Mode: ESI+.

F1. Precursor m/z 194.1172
strong (>30%): 194.1173 [C11H16NO2+ (precursor)] 135.0439 [C8H7O2+]
medium (5-30%): 58.0655 [C3H8N+]
-> Tentatively (4-carboxyphenyl)methyl-trimethylazanium, C[N+](C)(C)Cc1ccc(C(=O)O)cc1 (C11H16NO2, [M]+). RT = 4.8 min.
Possible structures for C11H16NO2 [M]+ (probability): (4-carboxyphenyl)methyl-trimethylazanium, C[N+](C)(C)Cc1ccc(C(=O)O)cc1, p=0.58; (3-carboxyphenyl)methyl-trimethylazanium, C[N+](C)(C)Cc1cccc(C(=O)O)c1, p=0.06; not listed, p=0.36

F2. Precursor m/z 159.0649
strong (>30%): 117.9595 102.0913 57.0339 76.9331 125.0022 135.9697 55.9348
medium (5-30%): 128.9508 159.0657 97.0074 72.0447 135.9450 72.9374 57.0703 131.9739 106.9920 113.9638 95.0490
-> Best ion formula, uncertain: C7H11O4+. This scan alone may not settle the call. RT = 4.8 min

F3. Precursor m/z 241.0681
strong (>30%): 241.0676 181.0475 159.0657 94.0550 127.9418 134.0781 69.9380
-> Tentatively triacetin, CC(=O)OCC(COC(C)=O)OC(C)=O (C9H14O6, [M+Na]+). RT = 4.9 min

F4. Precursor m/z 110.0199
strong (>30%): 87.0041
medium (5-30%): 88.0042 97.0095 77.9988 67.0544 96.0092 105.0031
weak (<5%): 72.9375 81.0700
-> Likely magnesium adduct ion: MgC2H4N3O+. RT = 4.9 min

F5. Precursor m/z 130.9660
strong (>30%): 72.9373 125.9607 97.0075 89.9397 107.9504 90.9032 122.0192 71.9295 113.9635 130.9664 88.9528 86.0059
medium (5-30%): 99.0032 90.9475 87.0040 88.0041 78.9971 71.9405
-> Likely iron adduct ion: FeC2H5NO2+. RT = 4.9 min

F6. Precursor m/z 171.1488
strong (>30%): 171.1492 [C9H19N2O+ (precursor)] 89.0710 [C3H9N2O+] 72.0446 [C3H6NO+] 148.9770
medium (5-30%): 130.9665 83.0856 [C6H11+] 148.0184 107.9503
weak (<5%): 125.9609 130.0078 97.0076 88.9527 72.9373 147.9699
-> Tentatively 3-Cyclohexyl-1,1-dimethylurea, CN(C)C(=O)NC1CCCCC1 (C9H18N2O, [M+H]+). RT = 5.0 min.
Possible structures for C9H18N2O [M+H]+ (probability): 3-Cyclohexyl-1,1-dimethylurea, CN(C)C(=O)NC1CCCCC1, p=0.59; not listed, p=0.41

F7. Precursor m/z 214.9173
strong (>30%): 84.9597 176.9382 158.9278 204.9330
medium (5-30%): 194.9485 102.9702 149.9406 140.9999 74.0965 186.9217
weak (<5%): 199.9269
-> Likely inorganic or metal-containing ion. RT = 5.1 min

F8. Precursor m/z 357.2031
strong (>30%): 357.2033 [C20H30NaO4+ (precursor)]
medium (5-30%): 339.1928 [C20H28NaO3+]
weak (<5%): 90.9764 340.1952 139.8769 91.9124
-> Ion C20H30NaO4+, likely [M+Na]+ of C20H30O4; structure open. RT = 5.1 min

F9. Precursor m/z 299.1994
strong (>30%): 299.1995 [C20H27O2+ (precursor)]
medium (5-30%): 215.1431 [C15H19O+] 281.1883 185.0961 [C13H13O+] 183.1169 [C14H15+] 211.1121 [C15H15O+] 55.0547 [C4H7+] 147.0802 [C10H11O+] 143.0857 [C11H11+] 95.0489 [C6H7O+] 117.0696 [C9H9+] 91.0538 [C7H7+] 109.1008 [C8H13+] 67.0546 [C5H7+] 253.1937 [C19H25+] 197.1316 [C15H17+] 129.0695 [C10H9+] 197.0950 [C14H13O+]
-> [M+H-H2O]+ of C20H28O3; a weak lead is 15-deoxy-PGJ2, CCCCCC=CC=C1C(=O)C=CC1CC=CCCCC(=O)O or something close to it. RT = 5.1 min.
Possible structures (probability): 15-deoxy-PGJ2, CCCCCC=CC=C1C(=O)C=CC1CC=CCCCC(=O)O as [M+H-H2O]+, p=0.27; Prostaglandin J2, CCCCCC(O)C=CC1C(=O)C=CC1CC=CCCCC(=O)O as [M+H-2H2O]+, p=0.17; CCCCCC=CC=C1C(=O)CC(O)C1CC=CCCCC(=O)O as [M+H-2H2O]+, p=0.07; 15-deoxy-Delta(12,14)-prostaglandin A2, CCCCCC=CC=C1C=CC(=O)C1CC=CCCCC(=O)O as [M+H-H2O]+, p=0.05; not listed, p=0.44

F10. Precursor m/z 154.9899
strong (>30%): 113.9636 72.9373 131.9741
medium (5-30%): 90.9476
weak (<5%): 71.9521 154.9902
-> Likely inorganic or metal-containing ion. RT = 5.2 min

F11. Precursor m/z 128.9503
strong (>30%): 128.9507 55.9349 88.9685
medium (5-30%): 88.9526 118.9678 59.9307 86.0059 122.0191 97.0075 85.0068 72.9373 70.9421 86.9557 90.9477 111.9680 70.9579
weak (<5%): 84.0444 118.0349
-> Likely inorganic or metal-containing ion. RT = 5.3 min

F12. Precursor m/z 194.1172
strong (>30%): 194.1174 [C11H16NO2+ (precursor)] 135.0439 [C8H7O2+]
medium (5-30%): 58.0656 [C3H8N+]
weak (<5%): 111.9685 71.9521 107.0489 [C7H7O+] 112.9666 129.9788 148.9766
-> Composition C11H16NO2+; not identified further. This scan alone may not settle the call. RT = 5.3 min.
Possible structures for C11H16NO2 [M]+ (probability): (4-carboxyphenyl)methyl-trimethylazanium, C[N+](C)(C)Cc1ccc(C(=O)O)cc1, p=0.34; not listed, p=0.66

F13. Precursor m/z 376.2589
strong (>30%): 376.2592 [C21H34N3O3+ (precursor)]
medium (5-30%): 302.1857 [C17H24N3O2+] 57.0703 [C4H9+ from *C(C)(C)C] 293.1846 [C16H25N2O3+] 209.1283 [C11H17N2O2+] 292.2014 [C16H26N3O2+ from *Nc1cc(NC(=O)C(C)(C)C)cc(NC(=O)C(C)(C)C)c1]
weak (<5%): 275.1745 [C16H23N2O2+ from *c1cc(NC(=O)C(C)(C)C)cc(NC(=O)C(C)(C)C)c1] 218.1288 [C12H16N3O+] 358.2480 [C21H32N3O2+] 126.0549 [C6H8NO2+] 303.1889 210.1121 [C11H16NO3+] 219.1130 [C12H15N2O2+] 294.1878
-> Likely CC(C)(C)C(=O)Nc1cc(NC(=O)C(C)(C)C)cc(NC(=O)C(C)(C)C)c1 (C21H33N3O3, [M+H]+). RT = 5.3 min.
Possible structures for C21H33N3O3 [M+H]+ (probability): CC(C)(C)C(=O)Nc1cc(NC(=O)C(C)(C)C)cc(NC(=O)C(C)(C)C)c1, p=0.76; not listed, p=0.24

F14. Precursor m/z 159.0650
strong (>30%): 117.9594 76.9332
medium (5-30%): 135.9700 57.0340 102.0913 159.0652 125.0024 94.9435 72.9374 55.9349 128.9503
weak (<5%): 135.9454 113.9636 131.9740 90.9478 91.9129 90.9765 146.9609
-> Best ion formula, uncertain: C7H11O4+. This scan alone may not settle the call. Some main peaks are unassigned, so the spectrum may be mixed. RT = 5.4 min

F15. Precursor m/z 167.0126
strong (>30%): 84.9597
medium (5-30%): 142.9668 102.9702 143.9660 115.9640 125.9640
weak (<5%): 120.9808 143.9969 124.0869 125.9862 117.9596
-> Likely inorganic or metal-containing ion. RT = 5.4 min

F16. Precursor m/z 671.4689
strong (>30%): 129.1021 [C6H13N2O+] 186.1236 [C8H16N3O2+]
medium (5-30%): 84.0808 [C5H10N+] 566.4266 [C30H56N5O5+]
weak (<5%): 86.0965 [C5H12N+] 197.1647 169.0971 671.4710 [C33H63N6O8+ (precursor)] 548.4169
-> Ion C33H63N6O8+, likely [M+H]+ of C33H62N6O8; structure open. Likely class: Polypeptides. RT = 5.4 min

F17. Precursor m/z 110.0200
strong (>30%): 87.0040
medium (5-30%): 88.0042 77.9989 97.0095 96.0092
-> Likely magnesium adduct ion: MgC2H4N3O+. RT = 5.4 min

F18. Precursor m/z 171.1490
strong (>30%): 171.1493 [C9H19N2O+ (precursor)] 89.0710 [C3H9N2O+] 148.9771 72.0446 [C3H6NO+] 130.9664
medium (5-30%): 83.0855 [C6H11+] 125.9608 156.0931 89.9398 107.9504 88.9526
weak (<5%): 147.9693 72.9373 55.0547 [C4H7+] 116.9715 143.0853 97.0075
-> Tentatively 3-Cyclohexyl-1,1-dimethylurea, CN(C)C(=O)NC1CCCCC1 (C9H18N2O, [M+H]+). RT = 5.5 min.
Possible structures for C9H18N2O [M+H]+ (probability): 3-Cyclohexyl-1,1-dimethylurea, CN(C)C(=O)NC1CCCCC1, p=0.59; not listed, p=0.41

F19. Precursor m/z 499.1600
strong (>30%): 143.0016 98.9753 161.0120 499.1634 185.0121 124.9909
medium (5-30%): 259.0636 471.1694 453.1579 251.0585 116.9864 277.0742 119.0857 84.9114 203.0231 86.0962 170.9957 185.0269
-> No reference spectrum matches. No formula scored well. By mass alone: 119.0857 C9H11+, 86.0962 C5H12N+. RT = 5.6 min

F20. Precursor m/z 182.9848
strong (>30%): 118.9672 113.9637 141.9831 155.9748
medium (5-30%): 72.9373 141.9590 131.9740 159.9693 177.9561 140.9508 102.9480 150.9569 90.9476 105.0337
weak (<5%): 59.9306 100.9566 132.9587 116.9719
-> Likely inorganic or metal-containing ion. RT = 5.6 min

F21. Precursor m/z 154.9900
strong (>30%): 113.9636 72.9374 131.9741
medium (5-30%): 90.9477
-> Likely inorganic or metal-containing ion. RT = 5.7 min

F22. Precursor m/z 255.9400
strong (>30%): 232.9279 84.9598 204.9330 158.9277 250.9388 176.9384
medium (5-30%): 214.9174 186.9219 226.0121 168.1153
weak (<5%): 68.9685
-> Likely inorganic or metal-containing ion. RT = 5.7 min

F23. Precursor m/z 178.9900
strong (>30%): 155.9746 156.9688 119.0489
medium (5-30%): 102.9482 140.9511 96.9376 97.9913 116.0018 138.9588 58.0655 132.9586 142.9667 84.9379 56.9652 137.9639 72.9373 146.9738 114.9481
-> Likely inorganic or metal-containing ion. RT = 5.7 min

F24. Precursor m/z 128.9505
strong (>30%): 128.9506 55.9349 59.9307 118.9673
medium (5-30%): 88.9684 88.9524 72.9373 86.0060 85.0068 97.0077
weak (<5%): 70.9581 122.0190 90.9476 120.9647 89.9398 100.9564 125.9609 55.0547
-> Likely inorganic or metal-containing ion. RT = 5.8 min

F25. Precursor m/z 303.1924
strong (>30%): 303.1920 [C17H28NaO3+ (precursor)] 285.1820 [C17H26NaO2+]
medium (5-30%): 88.0758 256.8853 164.9288 173.0937 [C10H14NaO+] 87.0339 102.0912
-> Tentatively the lipid FA 17:3;O (C17H28O3, [M+Na]+). This scan alone may not settle the call. RT = 5.8 min

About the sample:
Sample origin: Mus musculus
Mass spectrometer: Q Exactive
Study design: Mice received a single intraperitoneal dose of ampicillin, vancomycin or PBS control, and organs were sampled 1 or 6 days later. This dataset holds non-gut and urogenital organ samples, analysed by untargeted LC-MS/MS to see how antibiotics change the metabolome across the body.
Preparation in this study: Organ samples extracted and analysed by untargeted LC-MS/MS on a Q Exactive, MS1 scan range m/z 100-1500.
Run details: material: brain; sex: female
Title: ABX 3D Mouse Plates 22-28
